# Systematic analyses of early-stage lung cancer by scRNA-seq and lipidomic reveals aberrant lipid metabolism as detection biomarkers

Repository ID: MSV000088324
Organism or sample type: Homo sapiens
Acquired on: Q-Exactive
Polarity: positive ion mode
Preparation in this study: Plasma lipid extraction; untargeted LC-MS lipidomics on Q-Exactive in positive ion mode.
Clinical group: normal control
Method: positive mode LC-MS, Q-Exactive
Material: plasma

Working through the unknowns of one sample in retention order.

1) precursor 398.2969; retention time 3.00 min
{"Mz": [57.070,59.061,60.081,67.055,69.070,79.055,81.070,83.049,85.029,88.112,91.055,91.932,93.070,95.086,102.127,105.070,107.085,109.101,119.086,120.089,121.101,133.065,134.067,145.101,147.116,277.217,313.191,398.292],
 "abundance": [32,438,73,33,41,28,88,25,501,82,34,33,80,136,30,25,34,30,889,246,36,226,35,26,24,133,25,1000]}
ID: Small ions: 95.086 C7H11+, 88.112 C5H14N+, 85.029 C4H5O2+, 81.070 C6H9+, 60.081 C3H10N+, 59.061 C2H7N2+.

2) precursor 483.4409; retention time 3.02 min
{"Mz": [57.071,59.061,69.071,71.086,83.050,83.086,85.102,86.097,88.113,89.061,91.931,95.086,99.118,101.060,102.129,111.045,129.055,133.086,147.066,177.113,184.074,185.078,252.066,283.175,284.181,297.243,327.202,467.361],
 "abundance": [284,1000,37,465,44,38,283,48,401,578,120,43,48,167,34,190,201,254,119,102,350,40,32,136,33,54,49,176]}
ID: Small ions: 89.061 C4H9O2+, 88.113 C5H14N+, 85.102 C6H13+, 71.086 C5H11+, 59.061 C2H7N2+, 57.071 C4H9+.

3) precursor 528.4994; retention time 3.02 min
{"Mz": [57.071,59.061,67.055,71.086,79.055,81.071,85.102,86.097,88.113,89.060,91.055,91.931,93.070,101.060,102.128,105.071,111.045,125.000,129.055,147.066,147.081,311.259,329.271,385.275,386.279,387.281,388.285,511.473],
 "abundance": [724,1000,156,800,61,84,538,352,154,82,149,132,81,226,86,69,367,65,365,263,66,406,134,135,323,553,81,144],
 "label": ["C4H9+","","C5H7+","C5H11+","C6H7+","C6H9+","C6H13+","","","","C7H7+","","C7H9+","C5H9O2+","","C8H9+","C6H7O2+","","C6H9O3+","C6H11O4+","C10H11O+","","C19H37O4+","","","","","C32H63O4+"]}
ID: The ion is C32H66NO4+. Class: Fatty Acyls.

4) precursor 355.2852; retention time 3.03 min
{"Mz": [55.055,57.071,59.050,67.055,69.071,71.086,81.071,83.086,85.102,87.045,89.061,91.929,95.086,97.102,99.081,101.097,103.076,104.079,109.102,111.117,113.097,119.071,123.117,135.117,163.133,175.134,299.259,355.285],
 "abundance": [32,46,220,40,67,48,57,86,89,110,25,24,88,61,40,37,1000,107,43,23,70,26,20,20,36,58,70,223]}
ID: Formula candidates: C21H39O4+, score 0.66. Top candidate: [M+H]+ of C21H38O4. Under C21H39O4+: peaks explained: 299.259 C18H35O3+, 175.134 C9H19O3+, 113.097 C7H13O+, 109.102 C8H13+, 103.076 C5H11O2+, 99.081 C6H11O+, 97.102 C7H13+, 95.086 C7H11+, 87.045 C4H7O2+, 85.102 C6H13+, 83.086 C6H11+, 81.071 C6H9+, 71.086 C5H11+, 69.071 C5H9+, 59.050 C3H7O+, 57.071 C4H9+.

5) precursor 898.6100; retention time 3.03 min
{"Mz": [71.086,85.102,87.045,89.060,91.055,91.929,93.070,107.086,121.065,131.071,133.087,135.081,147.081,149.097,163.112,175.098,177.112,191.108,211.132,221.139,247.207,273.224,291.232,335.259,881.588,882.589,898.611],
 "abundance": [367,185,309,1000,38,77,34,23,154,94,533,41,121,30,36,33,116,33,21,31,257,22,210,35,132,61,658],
 "label": ["C5H11+","C6H13+","C4H7O2+","C4H9O2+","","","","","C8H9O+","C6H11O3+","C6H13O3+","C9H11O+","C10H11O+","","","","C8H17O4+","","","","C17H27O+","","C19H31O2+","","C45H85O16+","","C45H88NO16+ precursor"]}
ID: Tentatively CCCCCCCCCc1ccc(OCCOCCOCCOCCOCCOCCOCCOCCOCCOCCOCCOCCOCCOCCOCCO)cc1 or a related isomer (C45H84O16, [M+NH4]+).
Chance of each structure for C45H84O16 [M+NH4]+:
- 39% CCCCCCCCCc1ccc(OCCOCCOCCOCCOCCOCCOCCOCCOCCOCCOCCOCCOCCOCCOCCO)cc1
- 4% CCC(C)CCC(CC)c1ccc(OCCOCCOCCOCCOCCOCCOCCOCCOCCOCCOCCOCCOCCOCCOCCO)cc1
- 57% not listed

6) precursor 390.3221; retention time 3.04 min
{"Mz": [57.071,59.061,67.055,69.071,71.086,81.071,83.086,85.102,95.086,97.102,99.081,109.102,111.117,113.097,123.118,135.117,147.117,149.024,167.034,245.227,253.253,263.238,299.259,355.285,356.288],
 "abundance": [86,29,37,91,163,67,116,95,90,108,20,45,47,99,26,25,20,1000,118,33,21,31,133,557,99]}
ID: Ion C21H44NO5+, likely [M+NH4]+ of C21H40O5; structure open.

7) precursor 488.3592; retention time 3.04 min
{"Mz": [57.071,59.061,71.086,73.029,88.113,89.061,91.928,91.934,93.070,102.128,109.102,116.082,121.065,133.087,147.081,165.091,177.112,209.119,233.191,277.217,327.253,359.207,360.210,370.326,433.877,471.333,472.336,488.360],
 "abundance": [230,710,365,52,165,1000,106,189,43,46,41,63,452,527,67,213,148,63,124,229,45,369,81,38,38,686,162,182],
 "label": ["C4H9+","","C5H11+","C3H5O2+","","","","","C7H9+","","C8H13+","","C8H9O+","","C10H11O+","C10H13O2+","","C12H17O3+","C16H25O+","","C19H35O4+","C18H31O7+","","","","C26H47O7+","","C26H50NO7+ precursor"]}
ID: [M+NH4]+ of C26H46O7, probably CC(C)(C)CC(C)(C)c1ccc(OCCOCCOCCOCCOCCOCCO)cc1. Class: Benzene and substituted derivatives.
Chance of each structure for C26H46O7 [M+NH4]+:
- 76% CC(C)(C)CC(C)(C)c1ccc(OCCOCCOCCOCCOCCOCCO)cc1
- 24% not listed

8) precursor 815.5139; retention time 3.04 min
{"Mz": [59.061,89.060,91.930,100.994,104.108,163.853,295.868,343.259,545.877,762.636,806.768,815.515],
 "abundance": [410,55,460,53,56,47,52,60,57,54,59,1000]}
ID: The ion is C41H76NaO14+. Another ion of the same compound would help confirm this.

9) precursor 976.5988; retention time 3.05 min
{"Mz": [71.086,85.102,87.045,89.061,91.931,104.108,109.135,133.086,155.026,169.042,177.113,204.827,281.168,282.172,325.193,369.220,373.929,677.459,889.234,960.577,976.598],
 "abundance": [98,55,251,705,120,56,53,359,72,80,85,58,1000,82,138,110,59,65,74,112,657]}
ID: Small ions: 104.108 C5H14NO+, 89.061 C4H9O2+, 87.045 C4H7O2+, 85.102 C6H13+, 71.086 C5H11+.

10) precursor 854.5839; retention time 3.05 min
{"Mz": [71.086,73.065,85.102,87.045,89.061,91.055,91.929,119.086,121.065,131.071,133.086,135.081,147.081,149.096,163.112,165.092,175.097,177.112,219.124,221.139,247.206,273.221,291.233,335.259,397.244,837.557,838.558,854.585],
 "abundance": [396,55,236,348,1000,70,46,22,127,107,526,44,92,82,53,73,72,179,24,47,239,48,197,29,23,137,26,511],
 "label": ["C5H11+","C4H9O+","C6H13+","C4H7O2+","C4H9O2+","C7H7+","","","C8H9O+","C6H11O3+","C6H13O3+","C9H11O+","C10H11O+","C10H13O+","C11H15O+","C10H13O2+","C8H15O4+","C8H17O4+","","C10H21O5+","C17H27O+","C19H29O+","C19H31O2+","","","C43H81O15+","","C43H84NO15+ precursor"]}
ID: Tentatively CCCCCCCCCc1ccc(OCCOCCOCCOCCOCCOCCOCCOCCOCCOCCOCCOCCOCCOCCO)cc1 or a related isomer (C43H80O15, [M+NH4]+).
Chance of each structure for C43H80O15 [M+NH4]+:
- 33% CCCCCCCCCc1ccc(OCCOCCOCCOCCOCCOCCOCCOCCOCCOCCOCCOCCOCCOCCO)cc1
- 6% CCC(C)CCC(CC)c1ccc(OCCOCCOCCOCCOCCOCCOCCOCCOCCOCCOCCOCCOCCOCCO)cc1
- 4% CCCCCCC(C)(C)c1ccc(OCCOCCOCCOCCOCCOCCOCCOCCOCCOCCOCCOCCOCCOCCO)cc1
- 57% not listed

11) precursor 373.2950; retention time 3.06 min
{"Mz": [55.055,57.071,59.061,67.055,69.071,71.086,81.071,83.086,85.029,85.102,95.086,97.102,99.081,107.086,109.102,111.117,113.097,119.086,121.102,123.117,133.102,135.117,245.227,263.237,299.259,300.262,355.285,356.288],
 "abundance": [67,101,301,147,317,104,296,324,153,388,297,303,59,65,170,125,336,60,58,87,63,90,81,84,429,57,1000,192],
 "label": ["C4H7+","C4H9+","","C5H7+","C5H9+","C5H11+","C6H9+","C6H11+","C4H5O2+","C6H13+","C7H11+","C7H13+","C6H11O+","C8H11+","C8H13+","C8H15+","C7H13O+","C9H11+","C9H13+","C9H15+","C10H13+","C10H15+","C18H29+","C18H31O+","C18H35O3+","","C21H39O4+",""]}
ID: Tentatively the lipid MG 18:1;O (C21H40O5, [M+H]+).

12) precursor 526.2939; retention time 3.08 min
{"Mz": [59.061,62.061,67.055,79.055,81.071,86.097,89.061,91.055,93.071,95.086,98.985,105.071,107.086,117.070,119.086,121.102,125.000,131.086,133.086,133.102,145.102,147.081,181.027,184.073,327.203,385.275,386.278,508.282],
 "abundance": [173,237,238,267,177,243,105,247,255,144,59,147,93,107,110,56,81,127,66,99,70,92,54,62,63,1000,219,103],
 "label": ["","C2H8NO+","C5H7+","C6H7+","C6H9+","C5H12N+","","C7H7+","C7H9+","C7H11+","H4O4P+","C8H9+","C8H11+","C9H9+","C9H11+","C9H13+","C2H6O4P+","C10H11+","","C10H13+","C11H13+","C10H11O+","C5H10O5P+","C5H15NO4P+","","","","C27H43NO6P+"]}
ID: The ion is C27H45NO7P+. Class: Glycerophospholipids.

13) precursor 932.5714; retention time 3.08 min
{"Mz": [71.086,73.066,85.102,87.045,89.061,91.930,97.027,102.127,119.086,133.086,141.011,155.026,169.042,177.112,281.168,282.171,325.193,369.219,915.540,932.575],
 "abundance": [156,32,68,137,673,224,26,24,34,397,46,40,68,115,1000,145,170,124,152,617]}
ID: Small ions: 89.061 C4H9O2+, 87.045 C4H7O2+, 85.102 C6H13+, 71.086 C5H11+.

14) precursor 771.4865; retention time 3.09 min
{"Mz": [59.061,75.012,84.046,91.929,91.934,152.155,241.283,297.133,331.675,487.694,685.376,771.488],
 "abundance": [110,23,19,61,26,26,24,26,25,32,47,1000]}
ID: The ion is C39H72NaO13+. Another ion of the same compound would help confirm this.

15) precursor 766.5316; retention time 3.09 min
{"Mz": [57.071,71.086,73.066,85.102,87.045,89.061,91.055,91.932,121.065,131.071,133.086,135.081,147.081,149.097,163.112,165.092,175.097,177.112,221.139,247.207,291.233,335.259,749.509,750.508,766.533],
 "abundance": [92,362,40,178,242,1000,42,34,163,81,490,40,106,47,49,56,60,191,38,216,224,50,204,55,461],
 "label": ["C4H9+","C5H11+","C4H9O+","C6H13+","C4H7O2+","C4H9O2+","C7H7+","","C8H9O+","C6H11O3+","C6H13O3+","C9H11O+","C10H11O+","C10H13O+","C11H15O+","C10H13O2+","C8H15O4+","C8H17O4+","","C17H27O+","C19H31O2+","C21H35O3+","C39H73O13+","C38H72NO13+","C39H76NO13+ precursor"]}
ID: Tentatively CCCCCCCCCc1ccc(OCCOCCOCCOCCOCCOCCOCCOCCOCCOCCOCCOCCO)cc1 or a related isomer (C39H72O13, [M+NH4]+).
Chance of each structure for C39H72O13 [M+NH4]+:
- 33% CCCCCCCCCc1ccc(OCCOCCOCCOCCOCCOCCOCCOCCOCCOCCOCCOCCO)cc1
- 4% CCCCCCC(C)(C)c1ccc(OCCOCCOCCOCCOCCOCCOCCOCCOCCOCCOCCOCCO)cc1
- 63% not listed

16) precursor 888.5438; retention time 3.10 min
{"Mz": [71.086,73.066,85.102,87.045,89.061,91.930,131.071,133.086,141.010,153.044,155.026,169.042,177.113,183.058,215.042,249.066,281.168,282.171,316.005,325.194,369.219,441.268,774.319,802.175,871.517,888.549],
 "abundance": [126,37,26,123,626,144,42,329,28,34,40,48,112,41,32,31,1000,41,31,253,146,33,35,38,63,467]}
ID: Small ions: 89.061 C4H9O2+, 87.045 C4H7O2+, 71.086 C5H11+.

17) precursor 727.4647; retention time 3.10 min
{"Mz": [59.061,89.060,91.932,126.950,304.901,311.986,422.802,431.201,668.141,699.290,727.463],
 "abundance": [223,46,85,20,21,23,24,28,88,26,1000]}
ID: The ion is C37H68NaO12+. Another ion of the same compound would help confirm this.

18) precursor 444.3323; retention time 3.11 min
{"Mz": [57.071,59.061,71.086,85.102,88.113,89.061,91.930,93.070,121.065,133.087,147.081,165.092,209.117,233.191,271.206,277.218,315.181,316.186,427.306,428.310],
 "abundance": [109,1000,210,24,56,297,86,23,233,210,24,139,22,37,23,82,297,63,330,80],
 "label": ["C4H9+","","C5H11+","","","","","","C8H9O+","","","C10H13O2+","","","","","C16H27O6+","","C24H43O6+",""]}
ID: The ion is C24H46NO6+. Class: Benzene and substituted derivatives.

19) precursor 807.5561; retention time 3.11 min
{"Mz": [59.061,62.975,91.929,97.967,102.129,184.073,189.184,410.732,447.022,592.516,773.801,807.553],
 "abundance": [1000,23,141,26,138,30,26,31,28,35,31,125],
 "label": ["C2H7N2+","","","","C6H16N+","","","","","","",""]}
ID: Ion formula probably C41H79N2O13+. Another ion of the same compound would help confirm this.
